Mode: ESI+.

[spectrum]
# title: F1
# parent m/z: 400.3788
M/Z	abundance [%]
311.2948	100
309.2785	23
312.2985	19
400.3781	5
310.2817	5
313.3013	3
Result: Tentative composition C24H50NO3+. A better scan would help confirm this. Estimated probability 0.68. Retention time: 6.8 min.
Peak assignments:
- m/z 400.3781 C24H50NO3+ precursor
- m/z 311.2948 C20H39O2+ loss of C4H11NO

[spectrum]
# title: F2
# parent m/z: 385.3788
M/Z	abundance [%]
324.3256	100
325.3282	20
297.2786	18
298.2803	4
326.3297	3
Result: Ion C23H49N2O2+, likely [M+H]+ of C23H48N2O2; structure open. Estimated probability 0.71. Retention time: 6.9 min.
Peak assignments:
- m/z 324.3256 C21H42NO+ loss of C2H7NO
- m/z 297.2786 C19H37O2+ loss of C4H12N2
Possible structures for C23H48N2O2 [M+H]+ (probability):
- N,N-dimethyl-3-(octadecanoylamino)propan-1-amine oxide, CCCCCCCCCCCCCCCCCC(=O)NCCC[N+](C)(C)[O-] 49%
- other 51%

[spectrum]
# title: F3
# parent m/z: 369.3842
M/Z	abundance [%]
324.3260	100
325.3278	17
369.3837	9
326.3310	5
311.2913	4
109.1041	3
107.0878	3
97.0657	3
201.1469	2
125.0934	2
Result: The ion is C23H49N2O+. A better scan would help confirm this. Estimated probability 0.95. Retention time: 7.1 min.
Peak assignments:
- m/z 369.3837 C23H49N2O+ precursor
- m/z 324.3260 C21H42NO+ loss of C2H7N
Possible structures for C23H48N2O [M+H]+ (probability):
- Stearamidopropyl dimethylamine, CCCCCCCCCCCCCCCCCC(=O)NCCCN(C)C 19%
- N-[3-(dimethylamino)propyl]-16-methylheptadecanamide, CC(C)CCCCCCCCCCCCCCC(=O)NCCCN(C)C 10%
- other 71%

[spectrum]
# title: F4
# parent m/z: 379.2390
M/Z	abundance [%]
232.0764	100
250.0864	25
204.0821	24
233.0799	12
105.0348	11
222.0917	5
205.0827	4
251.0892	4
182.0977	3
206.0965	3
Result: Tentatively Octocrylene, CCCCC(CC)COC(=O)C(C#N)=C(c1ccccc1)c1ccccc1 (C24H27NO2, [M+NH4]+). Much of the strong signal is not assigned to this ion. Retention time: 7.2 min.

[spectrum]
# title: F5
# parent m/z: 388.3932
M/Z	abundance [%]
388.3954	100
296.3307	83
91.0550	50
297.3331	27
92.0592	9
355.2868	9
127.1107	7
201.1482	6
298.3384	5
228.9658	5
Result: [M]+ of C27H50N; a weak lead is N-Benzyldimethylstearyl ammonium, CCCCCCCCCCCCCCCCCC[N+](C)(C)Cc1ccccc1 or something close to it. Likely class: Benzene and substituted derivatives. A better scan would help confirm this. Estimated probability 0.54. Retention time: 7.5 min.
Peak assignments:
- m/z 388.3954 C27H50N+ precursor
- m/z 296.3307 C20H42N+ loss of C7H8
- m/z 91.0550 C7H7+
Possible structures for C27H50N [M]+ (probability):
- N-Benzyldimethylstearyl ammonium, CCCCCCCCCCCCCCCCCC[N+](C)(C)Cc1ccccc1 54%
- benzyl-methyl-octyl-undecylazanium, CCCCCCCCCCC[N+](C)(CCCCCCCC)Cc1ccccc1 4%
- other 42%

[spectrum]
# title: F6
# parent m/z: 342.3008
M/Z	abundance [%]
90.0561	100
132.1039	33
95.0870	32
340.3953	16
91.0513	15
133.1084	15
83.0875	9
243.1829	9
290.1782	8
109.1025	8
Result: The ion is C20H40NO3+. A better scan would help confirm this. Retention time: 7.5 min.

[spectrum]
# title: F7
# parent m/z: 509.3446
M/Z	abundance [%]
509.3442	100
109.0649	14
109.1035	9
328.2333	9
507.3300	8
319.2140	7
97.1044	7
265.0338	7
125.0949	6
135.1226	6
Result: Tentative composition C29H49O7+. A better scan would help confirm this. Retention time: 7.6 min.

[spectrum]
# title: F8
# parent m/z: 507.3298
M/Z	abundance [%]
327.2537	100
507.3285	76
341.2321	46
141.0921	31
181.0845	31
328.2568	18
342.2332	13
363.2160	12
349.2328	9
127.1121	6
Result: Tentative composition C27H48NaO7+. Retention time: 7.9 min.
Peak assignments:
- m/z 507.3285 C27H48NaO7+ precursor
- m/z 363.2160 C19H32NaO5+
- m/z 349.2328 C19H34NaO4+
- m/z 327.2537 C19H35O4+
- m/z 181.0845 C8H14NaO3+
- m/z 141.0921 C8H13O2+
- m/z 127.1121 C8H15O+

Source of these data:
Organism or sample type: Homo sapiens
Mass spectrometer: maXis
Preparation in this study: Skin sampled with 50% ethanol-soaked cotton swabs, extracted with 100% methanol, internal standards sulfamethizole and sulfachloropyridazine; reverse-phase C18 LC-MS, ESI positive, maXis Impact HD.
Extract: methanol 100%
Clinical group: transplant recipients, chronic illness
Method: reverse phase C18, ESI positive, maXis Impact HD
Time: lab visit
Material: face skin swab
Side: Right
Treatment: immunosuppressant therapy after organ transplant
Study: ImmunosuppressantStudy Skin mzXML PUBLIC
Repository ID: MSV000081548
